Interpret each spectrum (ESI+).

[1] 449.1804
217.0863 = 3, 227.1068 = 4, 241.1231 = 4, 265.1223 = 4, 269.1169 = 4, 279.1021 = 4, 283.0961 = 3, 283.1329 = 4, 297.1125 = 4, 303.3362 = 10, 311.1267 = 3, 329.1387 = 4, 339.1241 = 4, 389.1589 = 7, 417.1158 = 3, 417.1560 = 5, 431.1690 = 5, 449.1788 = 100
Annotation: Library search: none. No formula scored well. Losses from the precursor: CH4O to 417.1560, C6H12O6 to 269.1169. It comes off at 8.9 min.

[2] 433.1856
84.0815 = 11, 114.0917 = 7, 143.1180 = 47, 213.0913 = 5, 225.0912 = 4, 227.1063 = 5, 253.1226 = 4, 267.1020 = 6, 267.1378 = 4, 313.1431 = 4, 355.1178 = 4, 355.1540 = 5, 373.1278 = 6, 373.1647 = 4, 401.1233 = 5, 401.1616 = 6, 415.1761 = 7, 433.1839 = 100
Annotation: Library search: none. No formula scored well. Losses from the precursor: H2O to 415.1761. Low-mass fragments fit 143.1180 C7H15N2O+, 114.0917 C6H12NO+. It comes off at 8.9 min.

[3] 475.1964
159.0805 = 4 <C11H11O+>, 163.0755 = 5 <C10H11O2+>, 217.9360 = 4, 217.9490 = 8, 239.1066 = 5 <C16H15O2+>, 297.1122 = 4 <C18H17O4+>, 303.3282 = 8, 303.3496 = 5, 397.1279 = 4, 397.1664 = 5 <C23H25O6+>, 415.1417 = 4, 415.1753 = 5 <C23H27O7+>, 431.2052 = 5, 443.1359 = 6, 443.1738 = 7, 457.1859 = 5 <C25H29O8+>, 457.2224 = 4, 475.1947 = 100 <C25H31O9+ precursor>
Annotation: Best ion formula, uncertain: C25H31O9+. Confidence 0.69. It comes off at 8.9 min.

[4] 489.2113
93.0705 = 7 <C7H9+>, 110.0968 = 16, 111.1002 = 5, 161.0963 = 6 <C11H13O+>, 219.1555 = 7, 229.0855 = 5 <C14H13O3+>, 253.0867 = 5 <C16H13O3+>, 303.3340 = 15, 309.1113 = 6, 329.1384 = 6 <C19H21O5+>, 337.1790 = 5, 383.1490 = 6 <C22H23O6+>, 429.1547 = 9 <C23H25O8+>, 443.2063 = 7 <C25H31O7+>, 445.1833 = 5, 457.1501 = 11, 471.2010 = 11, 489.2106 = 100 <C26H33O9+ precursor>
Annotation: Ion C26H33O9+, likely [M+H]+ of C26H32O9; structure open. This scan alone may not settle the call. Confidence 0.76. It comes off at 8.9 min.

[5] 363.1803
215.1068 = 12 <C14H15O2+>, 229.0862 = 13 <C14H13O3+>, 229.1225 = 13 <C15H17O2+>, 243.1019 = 17 <C15H15O3+>, 243.1380 = 13 <C16H19O2+>, 257.1175 = 20 <C16H17O3+>, 271.0966 = 16, 271.1326 = 15 <C17H19O3+>, 275.1276 = 11 <C16H19O4+>, 285.1123 = 19 <C17H17O4+>, 285.1483 = 11 <C18H21O3+>, 289.1070 = 11 <C16H17O5+>, 303.1223 = 23, 317.1361 = 16, 331.1155 = 20, 345.1310 = 14, 345.1670 = 15, 363.1793 = 100 <C20H27O6+ precursor>
Annotation: Ion C20H27O6+, likely [M+H]+ of C20H26O6; structure open. Confidence 0.83. It comes off at 8.9 min.

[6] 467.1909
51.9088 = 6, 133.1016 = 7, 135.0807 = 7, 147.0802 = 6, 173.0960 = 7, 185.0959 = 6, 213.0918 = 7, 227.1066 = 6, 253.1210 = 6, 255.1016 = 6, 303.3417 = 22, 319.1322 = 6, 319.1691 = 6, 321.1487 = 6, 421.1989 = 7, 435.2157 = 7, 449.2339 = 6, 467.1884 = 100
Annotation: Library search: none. No formula scored well. Low-mass fragments fit 173.0960 C12H13O+, 135.0807 C9H11O+, 133.1016 C10H13+. It comes off at 8.9 min.

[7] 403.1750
227.1068 = 46 <C15H15O2+>, 257.1179 = 56 <C16H17O3+>, 267.1017 = 68 <C17H15O3+>, 271.1331 = 46 <C17H19O3+>, 281.1174 = 48 <C18H17O3+>, 285.1111 = 82, 299.1264 = 77, 313.1053 = 58, 327.1217 = 53, 327.1572 = 54, 331.1181 = 48 <C18H19O6+>, 345.1304 = 100, 345.1674 = 72, 359.1472 = 76, 373.1284 = 73 <C20H21O7+>, 373.1655 = 50 <C21H25O6+>, 387.1441 = 67 <C21H23O7+>, 387.1790 = 65
Annotation: Best ion formula, uncertain: C22H27O7+. Confidence 0.67. It comes off at 8.9 min.

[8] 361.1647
213.0912 = 8 <C14H13O2+>, 227.1068 = 10 <C15H15O2+>, 241.0858 = 9 <C15H13O3+>, 241.1224 = 9 <C16H17O2+>, 255.1020 = 8 <C16H15O3+>, 255.1378 = 9 <C17H19O2+>, 269.1174 = 8 <C17H17O3+>, 273.1123 = 7 <C16H17O4+>, 283.0963 = 7 <C17H15O4+>, 283.1329 = 10 <C18H19O3+>, 287.1271 = 7, 301.1061 = 14, 301.1426 = 15, 315.1580 = 11, 329.0994 = 8, 329.1355 = 8, 343.1527 = 10, 361.1636 = 100 <C20H25O6+ precursor>
Annotation: Ion C20H25O6+, likely [M+H]+ of C20H24O6; structure open. Confidence 0.88. It comes off at 9.0 min.

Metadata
Listed for the study as a whole: Synechococcus, environmental samples
Instrument: Orbitrap QExactive HF
Preparation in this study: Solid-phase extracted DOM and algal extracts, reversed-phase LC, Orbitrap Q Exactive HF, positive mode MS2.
Run details: material: mixture of algal extract and marine DOM
Study: DOM Interlab-LCMS 2021 - lab15
